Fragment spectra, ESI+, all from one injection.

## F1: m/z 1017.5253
253.1946	100.0 [C19H25+]
85.0289	80.9 [C4H5O2+]
129.0547	61.5 [C6H9O3+]
271.2052	55.9 [C19H27O+]
855.4661	28.0
147.0650	27.8 [C6H11O4+]
71.0498	26.8 [C4H7O+]
115.0753	22.3 [C6H11O2+]
97.0285	20.3 [C5H5O2+]
415.3205	19.7 [C27H43O3+]
397.3107	18.9 [C27H41O2+]
109.1012	16.5 [C8H13+]
109.0649	15.1 [C7H9O+]
127.0387	13.9 [C6H7O3+]
115.0389	12.7 [C5H7O3+]
145.0492	12.4 [C6H9O4+]
73.0289	12.4 [C3H5O2+]
225.0750	11.9 [C11H13O5+]
167.1067	10.7 [C10H15O2+]
213.1638	10.1 [C16H21+]
163.0602	9.4 [C6H11O5+]
157.1007	8.3 [C12H13+]
283.2403	8.2 [C21H31+]
273.0964	7.9 [C12H17O7+]
147.1167	7.2 [C11H15+]
685.0123	7.1
109.0290	6.9 [C6H5O2+]
260.7277	6.7
239.7852	6.4
97.0651	6.1 [C6H9O+]
-> Tentatively coreajaponins A, CC(CCC1(O)OC2CC3C4CC=C5CC(OC6OC(CO)C(OC7OCC(O)C(O)C7O)C(O)C6OC6OC(C)C(O)C(O)C6O)CCC5(C)C4CCC3(C)C2C1C)COC1OC(CO)C(O)C(O)C1O or a related isomer (C50H82O22, [M+H-H2O]+). Likely class: Steroids and steroid derivatives. (p = 0.52). Observed at 5.2 min.

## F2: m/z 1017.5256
85.0289	100.0 [C4H5O2+]
253.1945	92.0 [C19H25+]
129.0546	69.3 [C6H9O3+]
271.2053	65.6 [C19H27O+]
71.0497	33.1 [C4H7O+]
147.0649	30.0 [C6H11O4+]
855.4734	27.9 [C44H71O16+]
97.0291	24.9 [C5H5O2+]
115.0758	23.0 [C6H11O2+]
415.3211	17.6 [C27H43O3+]
397.3107	17.5 [C27H41O2+]
145.0494	15.6 [C6H9O4+]
109.0653	15.4 [C7H9O+]
73.0292	13.6 [C3H5O2+]
111.0444	13.3 [C6H7O2+]
167.1074	13.0 [C10H15O2+]
157.1015	11.8 [C12H13+]
115.0393	11.5 [C5H7O3+]
109.1018	11.4 [C8H13+]
127.0390	11.1 [C6H7O3+]
283.2422	9.5 [C21H31+]
225.0767	9.1 [C11H13O5+]
711.3557	8.9 [C36H55O14+]
255.0886	8.8
309.1208	8.5
253.2190	8.4
121.1012	8.3 [C9H13+]
159.1181	8.1
83.0497	8.0 [C5H7O+]
886.4883	7.7
158.1228	7.1
357.0145	6.8 [C6H13O17+]
641.6432	6.8
168.1871	6.6
73.0975	5.7
95.8602	5.5
-> Tentatively coreajaponins A, CC(CCC1(O)OC2CC3C4CC=C5CC(OC6OC(CO)C(OC7OCC(O)C(O)C7O)C(O)C6OC6OC(C)C(O)C(O)C6O)CCC5(C)C4CCC3(C)C2C1C)COC1OC(CO)C(O)C(O)C1O or a related isomer (C50H82O22, [M+H-H2O]+). Likely class: Steroids and steroid derivatives. (p = 0.52). Observed at 5.2 min.

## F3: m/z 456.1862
121.1012	100.0 [C9H13+]
93.0702	27.6 [C7H9+]
107.0858	12.6 [C8H11+]
221.0442	9.0 [C11H9O5+]
149.0957	7.2 [C10H13O+]
79.0546	5.2 [C6H7+]
109.1017	4.1 [C8H13+]
163.0389	3.1
311.1264	3.1
283.0446	2.8
167.1064	2.5
329.1388	2.5
209.0442	2.4
375.1449	2.2
57.0342	2.2
-> Ion formula probably C21H30NO10+. Another ion of the same compound would help confirm this. (p = 0.85). Observed at 5.3 min.

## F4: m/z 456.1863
121.1012	100.0 [C9H13+]
93.0702	24.2 [C7H9+]
107.0857	12.1 [C8H11+]
221.0443	9.7 [C11H9O5+]
149.0963	7.1 [C10H13O+]
79.0545	7.0 [C6H7+]
209.0444	4.3 [C10H9O5+]
163.0390	4.3 [C9H7O3+]
375.1434	3.3
329.1390	3.0
109.1014	2.9
167.1063	2.9
357.1332	2.6
237.0387	2.1
-> Likely formula C21H26O10 ([M+NH4]+, ion C21H30NO10+). This scan alone may not settle the call. (p = 0.89). Observed at 5.3 min.

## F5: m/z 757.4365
379.2987	100.0 [C27H39O+]
559.3667	40.2 [C26H55O12+]
269.1891	20.7 [C19H25O+]
595.3842	18.3 [C33H55O9+]
577.3728	16.9 [C33H53O8+]
451.2645	13.3
745.9622	12.0
271.2064	11.2 [C19H27O+]
673.4095	8.5
387.1115	7.9 [C13H23O13+]
406.6613	7.4
55.0761	7.3
82.8816	7.0
109.1009	6.9 [C8H13+]
220.8128	6.7
64.0542	6.4
63.9764	5.8
-> Ion formula probably C39H65O14+. Likely class: Steroids and steroid derivatives. (p = 0.71). Observed at 5.3 min.
Ranked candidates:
- Heloside A, CC(CCC(O)C(C)C1C(O)CC2C3CC=C4CC(OC5OC(CO)C(O)C(O)C5O)CCC4(C)C3C(O)CC21C)COC1OC(CO)C(O)C(O)C1O as [M+H-H2O]+ (0.14)
- CC(C)CCC(O)C(C)C1C(OC2OC(CO)C(O)C(O)C2O)CC2C3CC=C4CC(OC5OC(CO)C(O)C(O)C5O)CCC4(C)C3CC(=O)C21C as [M+H]+ (0.06)
- CC(C)=CCC(O)C(C)C1C(OC2OC(CO)C(O)C(O)C2O)CC2C3CC=C4CC(O)CC(OC5OC(CO)C(O)C(O)C5O)C4(C)C3CCC21C as [M+H]+ (0.06)
- not listed (0.74)

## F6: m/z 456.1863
121.1012	100.0 [C9H13+]
93.0704	23.8 [C7H9+]
149.0963	11.6 [C10H13O+]
107.0856	10.4 [C8H11+]
221.0452	9.7 [C11H9O5+]
95.0606	5.1
183.9078	4.8
78.0936	4.4
63.0327	4.0
-> Likely formula C21H26O10 ([M+NH4]+, ion C21H30NO10+). This scan alone may not settle the call. (p = 0.92). Observed at 5.3 min.

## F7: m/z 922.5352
273.2208	100.0 [C19H29O+]
255.2103	64.8 [C19H27+]
85.0288	42.7 [C4H5O2+]
887.5008	20.3 [C45H75O17+ (loss of H2O + NH3)]
129.0549	20.0 [C6H9O3+]
147.0649	15.4 [C6H11O4+]
581.3311	15.0 [C31H49O10+]
725.4450	15.0 [C39H65O12+]
435.2726	12.4 [C25H39O6+]
417.3374	12.0 [C27H45O3+]
71.0499	10.5 [C4H7O+]
167.1066	7.5 [C10H15O2+]
115.0756	7.3 [C6H11O2+]
399.3276	6.8
109.0650	6.4 [C7H9O+]
419.2795	6.1 [C25H39O5+]
111.0446	4.7 [C6H7O2+]
381.3163	4.6 [C27H41O+]
82.0633	4.3
145.0495	4.1 [C6H9O4+]
523.3060	4.0
421.3551	3.8
396.9823	3.4
-> Tentatively CC(CCC1(O)OC2CC3C4CCC5CC(OC6OC(CO)C(O)C(OC7OC(C)C(O)C(O)C7O)C6O)CCC5(C)C4CCC3(C)C2C1C)COC1OC(CO)C(O)C(O)C1O or a related isomer (C45H76O18, [M+NH4]+). Likely class: Steroids and steroid derivatives. (p = 0.52). Observed at 5.4 min.

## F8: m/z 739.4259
271.2052	100.0 [C19H27O+]
253.1945	65.6 [C19H25+]
577.3721	19.1 [C33H53O8+]
85.0289	13.4 [C4H5O2+]
115.0755	9.8 [C6H11O2+]
69.0705	7.9 [C5H9+]
433.2573	5.9 [C25H37O6+]
127.0391	5.4 [C6H7O3+]
283.2412	5.4 [C21H31+]
157.1006	5.1 [C12H13+]
109.0647	4.8 [C7H9O+]
121.1014	4.6 [C9H13+]
167.1070	4.4 [C10H15O2+]
145.0494	3.9
159.1161	3.8
379.3008	3.8
147.1163	3.7
251.1778	3.5
109.1015	3.4
97.0285	3.4
397.3124	3.2
69.0341	3.1
97.0652	2.9
643.2121	2.7
442.0866	2.7
133.1014	2.7
135.0453	2.4
70.0204	2.1
-> Likely formula C39H62O13 ([M+H]+, ion C39H63O13+). Likely class: Steroids and steroid derivatives. (p = 0.78). Observed at 5.4 min.
Ranked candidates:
- Funkioside C, CC1CCC2(OC1)OC1CC3C4CC=C5CC(OC6OC(CO)C(OC7OC(CO)C(O)C(O)C7O)C(O)C6O)CCC5(C)C4CCC3(C)C1C2C as [M+H]+ (0.09)
- CC(CCC1(O)OC2CC3C4CC=C5CC(OC6OC(CO)C(O)C(O)C6O)CCC5(C)C4CCC3(C)C2C1C)COC1OC(CO)C(O)C(O)C1O as [M+H-H2O]+ (0.08)
- Melongoside F, CC1CCC2(OC1)OC1CC3C4CC=C5CC(OC6OC(CO)C(O)C(O)C6OC6OC(CO)C(O)C(O)C6O)CCC5(C)C4CCC3(C)C1C2C as [M+H]+ (0.05)
- not listed (0.78)

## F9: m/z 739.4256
271.2050	100.0 [C19H27O+]
253.1945	74.1 [C19H25+]
577.3705	18.2 [C33H53O8+]
115.0756	16.8 [C6H11O2+]
167.1065	11.3 [C10H15O2+]
433.2567	8.9 [C25H37O6+]
147.1161	8.6 [C11H15+]
85.0288	8.0 [C4H5O2+]
255.2103	7.5 [C19H27+]
397.3090	7.0 [C27H41O2+]
157.1013	6.5 [C12H13+]
443.9257	5.6
121.1005	5.3 [C9H13+]
185.1026	5.1
235.0941	4.6
145.0495	4.5 [C6H9O4+]
62.8929	3.9
-> Likely formula C39H62O13 ([M+H]+, ion C39H63O13+). (p = 0.76). Observed at 5.5 min.
Ranked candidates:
- Funkioside C, CC1CCC2(OC1)OC1CC3C4CC=C5CC(OC6OC(CO)C(OC7OC(CO)C(O)C(O)C7O)C(O)C6O)CCC5(C)C4CCC3(C)C1C2C as [M+H]+ (0.09)
- CC(CCC1(O)OC2CC3C4CC=C5CC(OC6OC(CO)C(O)C(O)C6O)CCC5(C)C4CCC3(C)C2C1C)COC1OC(CO)C(O)C(O)C1O as [M+H-H2O]+ (0.08)
- Melongoside F, CC1CCC2(OC1)OC1CC3C4CC=C5CC(OC6OC(CO)C(O)C(O)C6OC6OC(CO)C(O)C(O)C6O)CCC5(C)C4CCC3(C)C1C2C as [M+H]+ (0.05)
- not listed (0.78)

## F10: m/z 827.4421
255.2104	100.0 [C19H27+]
273.2210	44.8 [C19H29O+]
435.2733	17.2 [C25H39O6+]
127.0390	15.9 [C6H7O3+]
85.0290	13.1 [C4H5O2+]
115.0756	11.6 [C6H11O2+]
145.0494	7.3 [C6H9O4+]
521.2740	7.1 [C28H41O9+]
231.0499	6.9 [C9H11O7+]
167.1057	6.3 [C10H15O2+]
109.0287	6.2 [C6H5O2+]
746.0022	5.5
579.3912	5.0 [C33H55O8+]
97.0288	4.5 [C5H5O2+]
399.3241	4.4 [C27H43O2+]
69.0705	4.2 [C5H9+]
285.2556	3.9
147.1174	3.5
417.3373	3.3
105.0187	3.3
827.4434	3.1 [C42H67O16+ precursor]
159.0285	3.1
329.2236	3.0
177.0376	2.5
69.0339	2.4
82.8843	2.3
93.1113	2.2
-> Likely formula C42H66O16 ([M+H]+, ion C42H67O16+). (p = 0.88). Observed at 5.8 min.

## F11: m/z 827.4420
255.2103	100.0 [C19H27+]
273.2208	27.1 [C19H29O+]
521.2738	24.9 [C28H41O9+]
127.0389	10.9 [C6H7O3+]
85.0288	8.4 [C4H5O2+]
115.0754	7.3 [C6H11O2+]
145.0492	5.8 [C6H9O4+]
665.3894	5.3 [C36H57O11+]
147.1167	4.9 [C11H15+]
435.2725	3.7
231.0497	3.6
285.2586	3.5
105.0185	3.4
109.0649	3.0
69.0704	2.9
109.0286	2.8
97.0286	2.8
159.1164	2.8
145.1006	2.8
173.1323	2.8
399.3256	2.7
159.0286	2.3
167.1061	2.3
381.3152	2.1
161.1326	2.1
121.1012	2.0
69.0339	2.0
-> Likely formula C42H66O16 ([M+H]+, ion C42H67O16+). (p = 0.90). Observed at 5.8 min.

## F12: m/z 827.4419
255.2103	100.0 [C19H27+]
521.2739	37.5 [C28H41O9+]
273.2209	20.4 [C19H29O+]
127.0390	8.2 [C6H7O3+]
115.0755	7.0 [C6H11O2+]
85.0288	6.1 [C4H5O2+]
665.3879	5.3 [C36H57O11+]
147.1165	4.9 [C11H15+]
145.0492	4.5 [C6H9O4+]
231.0496	4.3 [C9H11O7+]
399.3252	3.4
105.0184	3.3
167.1064	3.1
285.2569	3.1
69.0705	3.0
109.0285	3.0
145.1012	2.4
161.1328	2.3
159.1168	2.2
173.1330	2.0
503.2643	2.0
-> Likely formula C42H66O16 ([M+H]+, ion C42H67O16+). (p = 0.90). Observed at 5.8 min.

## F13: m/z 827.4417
255.2103	100.0 [C19H27+]
521.2743	38.1 [C28H41O9+]
273.2213	17.3 [C19H29O+]
127.0392	8.4 [C6H7O3+]
665.3892	5.3 [C36H57O11+]
85.0289	5.2 [C4H5O2+]
115.0754	5.2 [C6H11O2+]
145.0493	5.1 [C6H9O4+]
105.0183	4.1 [C3H5O4+]
147.1167	4.1 [C11H15+]
231.0497	3.8
503.2631	3.4
167.1059	3.1
109.0288	3.1
69.0704	3.0
97.0286	2.8
285.2562	2.6
745.8378	2.3
399.3270	2.1
173.1321	2.1
145.1012	2.0
-> Likely formula C42H66O16 ([M+H]+, ion C42H67O16+). (p = 0.90). Observed at 5.8 min.

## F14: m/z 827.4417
255.2103	100.0 [C19H27+]
521.2734	24.8 [C28H41O9+]
273.2201	22.8 [C19H29O+]
255.1848	7.8
127.0389	7.2 [C6H7O3+]
745.8416	6.0
163.1120	6.0 [C11H15O+]
285.2585	5.6 [C21H33+]
85.0287	5.1 [C4H5O2+]
241.0434	4.8
94.9849	4.2
-> Likely formula C42H66O16 ([M+H]+, ion C42H67O16+). (p = 0.86). Observed at 5.8 min.

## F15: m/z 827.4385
255.2103	100.0 [C19H27+]
273.2209	48.9 [C19H29O+]
171.0646	16.6 [C8H11O4+]
521.2740	10.7 [C28H41O9+]
115.0756	10.2 [C6H11O2+]
85.0289	10.0 [C4H5O2+]
381.3145	7.7 [C27H41O+]
127.0390	7.6 [C6H7O3+]
665.3914	7.4 [C36H57O11+]
145.0493	7.0 [C6H9O4+]
147.1168	5.9 [C11H15+]
231.0491	5.6 [C9H11O7+]
97.0287	5.4 [C5H5O2+]
399.3266	4.9 [C27H43O2+]
69.0705	4.8 [C5H9+]
167.1071	3.6
285.2593	3.5
827.4433	3.3 [C42H67O16+ precursor]
450.1581	3.1
83.0499	3.0
95.0862	2.9
253.1960	2.9
218.0928	2.8
109.0652	2.7
145.1013	2.6
195.2045	2.6
-> Likely formula C42H66O16 ([M+H]+, ion C42H67O16+). (p = 0.89). Observed at 5.9 min.

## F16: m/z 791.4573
171.0650	100.0 [C8H11O4+]
85.0289	45.5 [C4H5O2+]
83.0496	22.1 [C5H7O+]
111.0442	21.1 [C6H7O2+]
381.3141	19.3 [C27H41O+]
129.0547	12.9 [C6H9O3+]
363.3029	11.1 [C27H39+]
231.0858	8.5 [C10H15O6+]
127.0390	5.7 [C6H7O3+]
253.1939	4.8 [C19H25+]
271.2047	3.5
157.1011	2.5
186.9333	2.4
58.9125	2.2
232.1637	2.2
126.0632	2.1
-> Ion formula probably C43H67O13+. Likely class: Steroids and steroid derivatives. (p = 0.84). Observed at 5.9 min.

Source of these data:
Organism: Cordyline fruticosa
Instrument: Orbitrap Fusion
Setting: botanical garden, adult live plants
Material: flower
Dataset: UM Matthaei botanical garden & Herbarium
Tags: Plant peptides
Accession: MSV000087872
